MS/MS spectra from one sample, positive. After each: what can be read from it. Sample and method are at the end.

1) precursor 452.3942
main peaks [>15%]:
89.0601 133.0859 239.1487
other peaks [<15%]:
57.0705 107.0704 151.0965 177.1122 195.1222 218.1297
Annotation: [M+NH4]+ of C24H50O6; probably CCCCCCCCCCCCCCOCCOCCOCCOCCOCCO or a near isomer. (p = 0.74). Elutes at 6.2 min.
Chance of each structure for C24H50O6 [M+NH4]+: 0.74 CCCCCCCCCCCCCCOCCOCCOCCOCCOCCO; 0.26 not listed
Fragment ions: m/z 239.1487 C10H23O6+; m/z 151.0965 C6H15O4+

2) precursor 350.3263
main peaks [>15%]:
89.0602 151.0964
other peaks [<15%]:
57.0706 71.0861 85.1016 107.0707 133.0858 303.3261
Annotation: [M+NH4]+ of C19H40O4; a weak lead is 2-[2-(2-tridecoxyethoxy)ethoxy]ethanol, CCCCCCCCCCCCCOCCOCCOCCO or something close to it. (p = 0.57). Elutes at 6.1 min.
Chance of each structure for C19H40O4 [M+NH4]+: 0.57 2-[2-(2-tridecoxyethoxy)ethoxy]ethanol, CCCCCCCCCCCCCOCCOCCOCCO; 0.07 2-[2-[2-(11-methyldodecoxy)ethoxy]ethoxy]ethanol, CC(C)CCCCCCCCCCOCCOCCOCCO; 0.36 not listed
Fragment ions: m/z 151.0964 C6H15O4+; m/z 57.0706 C4H9+

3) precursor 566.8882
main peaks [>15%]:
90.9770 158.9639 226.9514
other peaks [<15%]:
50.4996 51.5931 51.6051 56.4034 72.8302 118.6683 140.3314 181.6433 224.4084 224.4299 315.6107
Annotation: Reads as inorganic or metal-containing ion. (p = 0.80). Elutes at 6.2 min.

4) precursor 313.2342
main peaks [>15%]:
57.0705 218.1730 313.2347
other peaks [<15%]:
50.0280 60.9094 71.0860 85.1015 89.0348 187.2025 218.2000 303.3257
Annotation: Ion C16H34NaO4+, likely [M+Na]+ of C16H34O4; structure open. Another ion of the same compound would help confirm this. (p = 0.88). Elutes at 6.2 min.
Fragment ions: m/z 313.2347 C16H34NaO4+ precursor; m/z 85.1015 C6H13+; m/z 71.0860 C5H11+; m/z 57.0705 C4H9+

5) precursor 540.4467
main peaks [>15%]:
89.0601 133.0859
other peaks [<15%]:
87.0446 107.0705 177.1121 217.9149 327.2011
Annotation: [M+NH4]+ of C28H58O8; a weak lead is CCCCCCCCCCCCCCOCCOCCOCCOCCOCCOCCOCCO or something close to it. Class: Organooxygen compounds. (p = 0.60). Elutes at 6.2 min.
Chance of each structure for C28H58O8 [M+NH4]+: 0.60 CCCCCCCCCCCCCCOCCOCCOCCOCCOCCOCCOCCO; 0.40 not listed
Fragment ions: m/z 327.2011 C14H31O8+

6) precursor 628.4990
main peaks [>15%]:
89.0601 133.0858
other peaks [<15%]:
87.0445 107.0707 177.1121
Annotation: [M+NH4]+ of C32H66O10; a weak lead is CCCCCCCCCCCCCCOCCOCCOCCOCCOCCOCCOCCOCCOCCO or something close to it. Class: Organooxygen compounds. (p = 0.66). Elutes at 6.2 min.
Chance of each structure for C32H66O10 [M+NH4]+: 0.66 CCCCCCCCCCCCCCOCCOCCOCCOCCOCCOCCOCCOCCOCCO; 0.34 not listed
Fragment ions: m/z 177.1121 C8H17O4+; m/z 133.0858 C6H13O3+; m/z 89.0601 C4H9O2+; m/z 87.0445 C4H7O2+

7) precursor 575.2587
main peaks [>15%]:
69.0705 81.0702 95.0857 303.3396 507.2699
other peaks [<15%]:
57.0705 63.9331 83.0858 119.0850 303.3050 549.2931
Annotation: Fragments with one fitting formula: 95.0857 C7H11+, 83.0858 C6H11+, 81.0702 C6H9+, 69.0705 C5H9+. Tentative formulas, best first: C29H39N2O10+, score 0.08. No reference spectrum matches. Elutes at 6.1 min.

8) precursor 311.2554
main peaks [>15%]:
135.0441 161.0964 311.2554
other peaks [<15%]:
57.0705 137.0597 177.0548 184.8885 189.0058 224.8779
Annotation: Ion formula probably C17H36NaO3+. Another ion of the same compound would help confirm this. Elutes at 6.1 min.

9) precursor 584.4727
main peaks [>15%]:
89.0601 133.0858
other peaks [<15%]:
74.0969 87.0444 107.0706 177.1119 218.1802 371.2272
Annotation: [M+NH4]+ of C30H62O9; a weak lead is CCCCCCCCCCCCCCOCCOCCOCCOCCOCCOCCOCCOCCO or something close to it. (p = 0.59). Elutes at 6.2 min.
Chance of each structure for C30H62O9 [M+NH4]+: 0.59 CCCCCCCCCCCCCCOCCOCCOCCOCCOCCOCCOCCOCCO; 0.41 not listed
Fragment ions: m/z 177.1119 C8H17O4+; m/z 133.0858 C6H13O3+; m/z 89.0601 C4H9O2+; m/z 87.0444 C4H7O2+

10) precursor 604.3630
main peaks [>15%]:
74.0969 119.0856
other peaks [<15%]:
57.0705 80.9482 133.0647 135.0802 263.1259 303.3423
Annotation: Tentative formulas, best first: C37H50NO6+, score 0.71. Under C37H50NO6+: assigned ions: 133.0647 C9H9O+, 119.0856 C9H11+, 74.0969 C4H12N+, 57.0705 C4H9+. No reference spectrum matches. Elutes at 6.2 min.

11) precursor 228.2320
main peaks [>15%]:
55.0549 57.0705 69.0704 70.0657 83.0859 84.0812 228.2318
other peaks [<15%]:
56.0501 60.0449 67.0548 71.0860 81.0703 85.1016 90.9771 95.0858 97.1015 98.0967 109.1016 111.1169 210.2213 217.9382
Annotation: Ion C14H30NO+, likely [M+H]+ of C14H29NO; structure open. (p = 0.86). Elutes at 6.2 min.
Fragment ions: m/z 228.2318 C14H30NO+ precursor; m/z 210.2213 C14H28N+ loss of H2O; m/z 111.1169 C8H15+; m/z 98.0967 C6H12N+; m/z 97.1015 C7H13+; m/z 95.0858 C7H11+; m/z 85.1016 C6H13+; m/z 84.0812 C5H10N+; m/z 83.0859 C6H11+; m/z 81.0703 C6H9+; m/z 71.0860 C5H11+; m/z 70.0657 C4H8N+; m/z 69.0704 C5H9+; m/z 67.0548 C5H7+; m/z 57.0705 C4H9+; m/z 56.0501 C3H6N+; m/z 55.0549 C4H7+

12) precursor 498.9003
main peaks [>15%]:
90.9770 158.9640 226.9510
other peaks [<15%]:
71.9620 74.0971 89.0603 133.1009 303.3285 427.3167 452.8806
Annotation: Likely salt cluster ion: C7H3O10F6Na6+. (p = 0.96). Elutes at 6.2 min.

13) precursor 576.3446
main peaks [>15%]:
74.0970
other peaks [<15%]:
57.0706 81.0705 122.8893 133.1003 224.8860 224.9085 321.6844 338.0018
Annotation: Fragments with one fitting formula: 81.0705 C6H9+, 74.0970 C4H12N+. Tentative formulas, best first: C32H51NO6P+, score 0.30. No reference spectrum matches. Elutes at 6.2 min.

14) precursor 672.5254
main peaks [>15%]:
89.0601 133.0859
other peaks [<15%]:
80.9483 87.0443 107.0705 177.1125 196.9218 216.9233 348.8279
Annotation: Ion C34H74NO11+, likely [M+NH4]+ of C34H70O11; structure open. (p = 0.90). Elutes at 6.2 min.
Chance of each structure for C34H70O11 [M+NH4]+: 0.28 CCCCCCCCCCCCCCOCCOCCOCCOCCOCCOCCOCCOCCOCCOCCO; 0.05 CCCCCCCCCCCCC(C)OCCOCCOCCOCCOCCOCCOCCOCCOCCOCCO (in silico); 0.67 not listed
Fragment ions: m/z 177.1125 C8H17O4+; m/z 133.0859 C6H13O3+; m/z 89.0601 C4H9O2+; m/z 87.0443 C4H7O2+

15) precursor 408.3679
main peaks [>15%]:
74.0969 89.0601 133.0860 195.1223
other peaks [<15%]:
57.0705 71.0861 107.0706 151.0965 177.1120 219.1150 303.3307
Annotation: [M+NH4]+ of C22H46O5; a weak lead is 2-[2-[2-(2-tetradecoxyethoxy)ethoxy]ethoxy]ethanol, CCCCCCCCCCCCCCOCCOCCOCCOCCO or something close to it. (p = 0.63). Elutes at 6.2 min.
Chance of each structure for C22H46O5 [M+NH4]+: 0.63 2-[2-[2-(2-tetradecoxyethoxy)ethoxy]ethoxy]ethanol, CCCCCCCCCCCCCCOCCOCCOCCOCCO; 0.37 not listed
Fragment ions: m/z 195.1223 C8H19O5+; m/z 151.0965 C6H15O4+; m/z 107.0706 C4H11O3+; m/z 57.0705 C4H9+

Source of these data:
Organism: Escherichia coli
Instrument: Q Exactive HF
Preparation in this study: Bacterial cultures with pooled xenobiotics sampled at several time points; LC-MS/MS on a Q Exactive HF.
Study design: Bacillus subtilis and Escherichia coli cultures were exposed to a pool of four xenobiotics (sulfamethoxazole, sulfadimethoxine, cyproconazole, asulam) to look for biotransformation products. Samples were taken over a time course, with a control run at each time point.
This injection: method: Q Exactive HF; time: time point 3
Study: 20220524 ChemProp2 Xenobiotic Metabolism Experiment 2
